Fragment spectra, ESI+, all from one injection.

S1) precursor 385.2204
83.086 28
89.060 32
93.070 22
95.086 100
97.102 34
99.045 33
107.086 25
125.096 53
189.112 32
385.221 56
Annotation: Ion formula probably C20H33O7+. This ion alone may not settle the call. Elutes at 4.0 min.
Peak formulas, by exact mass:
  83.086 C6H11+
  89.060 C4H9O2+
  93.070 C7H9+
  95.086 C7H11+
  97.102 C7H13+
  99.045 C5H7O2+
  107.086 C8H11+
  125.096 C8H13O+
  189.112 C9H17O4+
  385.221 C20H33O7+ precursor

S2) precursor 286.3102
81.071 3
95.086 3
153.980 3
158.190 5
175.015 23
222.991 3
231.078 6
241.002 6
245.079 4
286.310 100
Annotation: Ion formula probably C18H40NO+. Elutes at 4.0 min.

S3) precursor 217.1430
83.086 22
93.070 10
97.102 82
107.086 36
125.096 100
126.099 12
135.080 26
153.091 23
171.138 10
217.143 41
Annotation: [M+H]+ of C11H20O4; best candidate, uncertain: azelaic acid monoethyl ester, CCOC(=O)CCCCCCCC(=O)O. Elutes at 4.0 min.
Peak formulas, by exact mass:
  83.086 C6H11+
  93.070 C7H9+
  97.102 C7H13+
  107.086 C8H11+
  125.096 C8H13O+
  135.080 C9H11O+
  153.091 C9H13O2+
  171.138 C10H19O2+
  217.143 C11H21O4+ precursor
Ranked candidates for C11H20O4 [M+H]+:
  azelaic acid monoethyl ester, CCOC(=O)CCCCCCCC(=O)O (0.55)
  Undecanedioic acid, O=C(O)CCCCCCCCCC(=O)O (0.03)
  other (0.42)

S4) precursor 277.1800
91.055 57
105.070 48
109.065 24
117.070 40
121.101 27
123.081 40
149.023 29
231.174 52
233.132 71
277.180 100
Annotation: Neutral losses: CH2O2 to 231.174. Small ions: 123.081 C8H11O+, 121.101 C9H13+, 117.070 C9H9+, 109.065 C7H9O+, 105.070 C8H9+, 91.055 C7H7+. Elutes at 4.0 min.

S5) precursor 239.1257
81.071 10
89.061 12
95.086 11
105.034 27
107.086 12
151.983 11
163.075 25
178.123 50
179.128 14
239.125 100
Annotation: The ion is C11H20NaO4+. This ion alone may not settle the call. Elutes at 4.0 min.

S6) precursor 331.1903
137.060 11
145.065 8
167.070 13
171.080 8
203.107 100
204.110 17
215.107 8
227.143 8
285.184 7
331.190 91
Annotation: Tentatively 15-Hydroxy-7-oxodehydroabietic acid, CC(C)(O)c1ccc2c(c1)C(=O)CC1C(C)(C(=O)O)CCCC21C or a related isomer (C20H26O4, [M+H]+). Elutes at 4.0 min.
Peak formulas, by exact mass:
  137.060 C8H9O2+
  145.065 C10H9O+
  167.070 C9H11O3+
  171.080 C12H11O+
  203.107 C13H15O2+
  215.107 C14H15O2+
  227.143 C16H19O+
  285.184 C19H25O2+
  331.190 C20H27O4+ precursor
Ranked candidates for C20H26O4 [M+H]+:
  15-Hydroxy-7-oxodehydroabietic acid, CC(C)(O)c1ccc2c(c1)C(=O)CC1C(C)(C(=O)O)CCCC21C (0.20)
  other (0.80)

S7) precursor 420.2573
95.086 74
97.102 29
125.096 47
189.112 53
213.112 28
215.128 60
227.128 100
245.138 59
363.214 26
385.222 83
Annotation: Ion formula probably C20H38NO8+. Elutes at 4.0 min.
Peak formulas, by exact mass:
  95.086 C7H11+
  97.102 C7H13+
  125.096 C8H13O+
  189.112 C9H17O4+
  213.112 C11H17O4+
  215.128 C11H19O4+
  227.128 C12H19O4+
  245.138 C12H21O5+
  385.222 C20H33O7+

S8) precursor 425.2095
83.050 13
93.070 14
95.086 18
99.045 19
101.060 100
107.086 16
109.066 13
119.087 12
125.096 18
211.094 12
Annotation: Small ions: 125.096 C8H13O+, 107.086 C8H11+, 101.060 C5H9O2+, 99.045 C5H7O2+, 95.086 C7H11+, 93.070 C7H9+, 83.050 C5H7O+. Elutes at 4.0 min.

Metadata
Organism listed for the study: Homo sapiens
Mass spectrometer: Q Exactive
Preparation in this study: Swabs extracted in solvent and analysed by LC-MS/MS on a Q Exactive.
Material: car surface swab
Data set: MS Group 3 through 3
